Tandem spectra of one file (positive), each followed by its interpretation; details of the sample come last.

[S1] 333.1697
333.169:100[C19H25O5+ precursor] 315.196:43 315.159:36[C19H23O4+ loss of H2O] 287.164:30[C18H23O3+ loss of CH2O2] 269.154:29[C18H21O2+ loss of CH2O2 + H2O] 227.143:24[C16H19O+ loss of C3H6O4] 171.117:27[C13H15+ loss of C6H10O5] 157.101:26[C12H13+ loss of C7H12O5] 145.101:31 107.086:28[C8H11+]
Call: Composition C19H25O5+; not identified further. (p = 1.00). Eluted at 8.0 min.

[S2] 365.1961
365.196:100[C20H29O6+ precursor] 347.186:49[C20H27O5+ loss of H2O] 329.176:26[C20H25O4+ loss of 2 H2O] 301.181:30 171.117:21[C13H15+ loss of C7H14O6] 145.102:20 135.081:19[C9H11O+] 133.101:21 109.065:20[C7H9O+] 107.086:23[C8H11+]
Call: Likely formula C20H28O6 ([M+H]+, ion C20H29O6+). (p = 0.89). Eluted at 8.0 min.

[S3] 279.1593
279.159:60[C16H23O4+ precursor] 261.149:46[C16H21O3+ loss of H2O] 243.139:21[C16H19O2+ loss of 2 H2O] 233.154:39[C15H21O2+ loss of CH2O2] 219.057:100 201.128:20[C14H17O+ loss of C2H6O3] 173.133:22[C13H17+ loss of C3H6O4] 145.101:22 133.101:20 105.070:20[C8H9+ loss of C8H14O4]
Call: Likely formula C16H22O4 ([M+H]+, ion C16H23O4+). (p = 0.96). Eluted at 8.0 min.

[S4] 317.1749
317.175:100[C19H25O4+ precursor] 299.201:24 299.165:28[C19H23O3+ loss of H2O] 271.170:26[C18H23O2+ loss of CH2O2] 257.155:18[C17H21O2+ loss of C2H4O2] 159.117:18[C12H15+ loss of C7H10O4] 157.102:18[C12H13+ loss of C7H12O4] 149.096:19[C10H13O+ loss of C9H12O3] 119.086:17[C9H11+ loss of C10H14O4] 81.070:19[C6H9+]
Call: Likely formula C19H24O4 ([M+H]+, ion C19H25O4+). (p = 0.73). Eluted at 8.0 min.

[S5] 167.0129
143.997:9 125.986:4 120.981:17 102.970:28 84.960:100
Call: Reads as inorganic or metal-containing ion. (p = 0.80). Eluted at 8.0 min.

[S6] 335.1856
335.184:41[C19H27O5+ precursor] 317.212:100 305.212:48 299.201:47 243.138:36[C16H19O2+ loss of C3H8O3] 219.138:35[C14H19O2+ loss of C5H8O3] 205.123:34[C13H17O2+ loss of C6H10O3] 173.133:38[C13H17+ loss of C6H10O5] 159.117:28[C12H15+ loss of C7H12O5] 95.086:32[C7H11+]
Call: Composition C19H27O5+; not identified further. A better scan would help confirm this. (p = 0.98). Eluted at 8.1 min.

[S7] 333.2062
333.206:100[C20H29O4+ precursor] 315.196:67[C20H27O3+ loss of H2O] 315.159:68 297.186:39[C20H25O2+ loss of 2 H2O] 287.165:35[C18H23O3+ loss of C2H6O] 269.154:40[C18H21O2+ loss of C2H8O2] 159.117:39[C12H15+ loss of C8H14O4] 145.101:39 107.086:45[C8H11+] 93.070:34[C7H9+]
Call: Composition C20H29O4+; not identified further. (p = 1.00). Eluted at 8.1 min.

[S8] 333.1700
333.168:100[C19H25O5+ precursor] 315.196:50 315.159:33[C19H23O4+ loss of H2O] 287.164:35[C18H23O3+ loss of CH2O2] 145.101:28 121.101:26 119.086:28[C9H11+] 107.086:30[C8H11+] 95.049:25[C6H7O+] 93.070:26[C7H9+]
Call: Composition C19H25O5+; not identified further. (p = 1.00). Eluted at 8.1 min.

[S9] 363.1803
363.179:100[C20H27O6+ precursor] 345.207:29 345.169:36[C20H25O5+ loss of H2O] 175.112:22[C12H15O+ loss of C8H12O5] 171.117:22[C13H15+ loss of C7H12O6] 157.101:25[C12H13+] 145.101:22 123.081:23[C8H11O+] 121.101:28 119.086:25[C9H11+]
Call: Likely formula C20H26O6 ([M+H]+, ion C20H27O6+). (p = 0.83). Eluted at 8.2 min.

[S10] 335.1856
335.185:100[C19H27O5+ precursor] 317.211:56 317.175:37[C19H25O4+ loss of H2O] 257.154:32[C17H21O2+ loss of C2H6O3] 173.133:33[C13H17+ loss of C6H10O5] 159.117:38[C12H15+ loss of C7H12O5] 145.101:34 119.086:33[C9H11+] 109.102:34[C8H13+] 107.086:35[C8H11+]
Call: Composition C19H27O5+; not identified further. (p = 1.00). Eluted at 8.2 min.

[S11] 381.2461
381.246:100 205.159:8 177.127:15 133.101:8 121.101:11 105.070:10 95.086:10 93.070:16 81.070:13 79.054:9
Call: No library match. Tentative formulas, best first: C22H37O3S+ 0.53. If C22H37O3S+: peaks explained: 205.159 C14H21O+, 177.127 C12H17O+, 105.070 C8H9+, 95.086 C7H11+, 93.070 C7H9+, 81.070 C6H9+, 79.054 C6H7+. Eluted at 8.2 min.

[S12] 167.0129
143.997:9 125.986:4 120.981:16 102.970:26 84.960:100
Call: Reads as inorganic or metal-containing ion. (p = 0.80). Eluted at 8.2 min.

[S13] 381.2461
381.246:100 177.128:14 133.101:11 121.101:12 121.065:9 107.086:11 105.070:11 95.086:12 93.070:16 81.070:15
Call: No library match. Tentative formulas, best first: C22H37O3S+ 0.55. If C22H37O3S+: main product ions: 177.128 C12H17O+, 121.065 C8H9O+, 107.086 C8H11+, 105.070 C8H9+, 95.086 C7H11+, 93.070 C7H9+, 81.070 C6H9+. Eluted at 8.3 min.

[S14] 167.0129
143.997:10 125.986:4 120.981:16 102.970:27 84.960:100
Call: Reads as inorganic or metal-containing ion. (p = 0.80). Eluted at 8.4 min.

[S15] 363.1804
363.179:100[C20H27O6+ precursor] 345.208:31 299.165:26[C19H23O3+ loss of CH2O2 + H2O] 159.117:28[C12H15+] 145.101:26 133.102:28 121.101:26 109.065:26[C7H9O+] 107.086:29[C8H11+] 95.086:27[C7H11+]
Call: Likely formula C20H26O6 ([M+H]+, ion C20H27O6+). (p = 0.75). Eluted at 8.4 min.

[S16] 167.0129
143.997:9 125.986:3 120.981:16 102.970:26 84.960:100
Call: Reads as inorganic or metal-containing ion. (p = 0.80). Eluted at 8.5 min.

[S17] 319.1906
319.190:54[C19H27O4+ precursor] 301.180:42[C19H25O3+ loss of H2O] 283.169:18[C19H23O2+ loss of 2 H2O] 255.011:28 250.006:87 231.995:100 163.112:19[C11H15O+ loss of C8H12O3] 145.101:23 121.101:18 95.086:14[C7H11+]
Call: Composition C19H27O4+; not identified further. (p = 0.91). Eluted at 8.5 min.

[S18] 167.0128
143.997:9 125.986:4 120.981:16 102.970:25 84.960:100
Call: Reads as inorganic or metal-containing ion. (p = 0.80). Eluted at 8.6 min.

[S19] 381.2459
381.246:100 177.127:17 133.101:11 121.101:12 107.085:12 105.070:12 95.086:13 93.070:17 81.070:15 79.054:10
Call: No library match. Tentative formulas, best first: C22H37O3S+ 0.57. If C22H37O3S+: fragments: 177.127 C12H17O+, 107.085 C8H11+, 105.070 C8H9+, 95.086 C7H11+, 93.070 C7H9+, 81.070 C6H9+, 79.054 C6H7+. Eluted at 8.6 min.

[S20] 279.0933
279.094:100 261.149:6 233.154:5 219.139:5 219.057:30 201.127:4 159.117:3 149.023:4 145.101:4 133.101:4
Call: Composition C18H16OP+; not identified further. Eluted at 8.6 min.

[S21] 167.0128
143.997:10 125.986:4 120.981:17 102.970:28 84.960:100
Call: Reads as inorganic or metal-containing ion. (p = 0.80). Eluted at 8.7 min.

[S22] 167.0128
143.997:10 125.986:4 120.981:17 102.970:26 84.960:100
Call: Reads as inorganic or metal-containing ion. (p = 0.80). Eluted at 8.9 min.

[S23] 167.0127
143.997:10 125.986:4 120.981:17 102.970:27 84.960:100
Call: Reads as inorganic or metal-containing ion. (p = 0.80). Eluted at 9.0 min.

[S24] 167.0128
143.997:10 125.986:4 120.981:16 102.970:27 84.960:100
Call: Reads as inorganic or metal-containing ion. (p = 0.80). Eluted at 9.1 min.

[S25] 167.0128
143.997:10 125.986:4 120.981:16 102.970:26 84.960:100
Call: Reads as inorganic or metal-containing ion. (p = 0.80). Eluted at 9.2 min.

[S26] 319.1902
319.189:100[C19H27O4+ precursor] 301.216:40 301.180:30[C19H25O3+ loss of H2O] 173.133:19[C13H17+ loss of C6H10O4] 159.117:23[C12H15+ loss of C7H12O4] 121.101:26 119.086:20[C9H11+] 107.086:19[C8H11+] 105.070:19[C8H9+] 95.086:29[C7H11+]
Call: Composition C19H27O4+; not identified further. (p = 0.99). Eluted at 9.2 min.

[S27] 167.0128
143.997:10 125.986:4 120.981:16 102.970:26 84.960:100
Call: Reads as inorganic or metal-containing ion. (p = 0.80). Eluted at 9.2 min.

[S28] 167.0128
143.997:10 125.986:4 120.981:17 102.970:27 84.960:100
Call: Reads as inorganic or metal-containing ion. (p = 0.80). Eluted at 9.3 min.

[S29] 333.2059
333.206:85[C20H29O4+ precursor] 315.195:35[C20H27O3+ loss of H2O] 315.159:21 297.186:19[C20H25O2+ loss of 2 H2O] 287.201:30[C19H27O2+ loss of CH2O2] 287.117:33 145.101:23 107.086:19[C8H11+] 98.984:100 95.086:24[C7H11+]
Call: Composition C20H29O4+; not identified further. (p = 1.00). Eluted at 9.3 min.

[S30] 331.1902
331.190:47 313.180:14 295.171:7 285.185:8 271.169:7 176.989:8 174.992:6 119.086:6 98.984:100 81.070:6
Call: Composition C20H27O4+; not identified further. Much of the strong signal is not assigned to this ion. Eluted at 9.4 min.

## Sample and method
Source given for the study: environmental samples
MS platform: Q Exactive
Study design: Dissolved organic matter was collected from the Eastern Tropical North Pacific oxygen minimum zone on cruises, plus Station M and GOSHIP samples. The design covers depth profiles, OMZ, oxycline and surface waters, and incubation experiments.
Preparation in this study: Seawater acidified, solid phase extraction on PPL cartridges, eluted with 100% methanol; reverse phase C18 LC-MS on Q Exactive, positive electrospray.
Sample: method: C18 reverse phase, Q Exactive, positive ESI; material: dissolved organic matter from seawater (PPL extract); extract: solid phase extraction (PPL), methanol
Title: Lab ETNP 2017 and 2018
Keywords: DOM, marine metabolomes
